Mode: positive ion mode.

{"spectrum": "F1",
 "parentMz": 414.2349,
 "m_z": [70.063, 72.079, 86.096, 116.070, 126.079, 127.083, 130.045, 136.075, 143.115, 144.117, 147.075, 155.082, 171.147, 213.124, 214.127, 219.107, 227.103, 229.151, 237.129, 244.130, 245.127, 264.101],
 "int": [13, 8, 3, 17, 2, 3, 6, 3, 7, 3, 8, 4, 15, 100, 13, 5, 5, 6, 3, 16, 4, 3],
 "assignment": ["", "C4H10N+", "", "C5H10NO2+", "", "", "", "", "", "", "", "", "", "C10H17N2O3+", "", "C7H15N4O4+", "C10H15N2O4+", "", "", "", "", ""]}
Result: Tentative composition C18H32N5O6+. Retention time: 1.8 min.
Structure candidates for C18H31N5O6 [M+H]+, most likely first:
- CC(O)C(NC(=O)C(N)CCN)C(=O)N1CCCC1C(=O)N1CCCC1C(=O)O (in silico), p=0.11
- not listed, p=0.89

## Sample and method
Organism or sample type: Pseudomonas aeruginosa
Acquired on: microTOF LC
Extract: ethyl acetate/methanol
Genotype: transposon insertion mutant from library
Strain: PA14
Project: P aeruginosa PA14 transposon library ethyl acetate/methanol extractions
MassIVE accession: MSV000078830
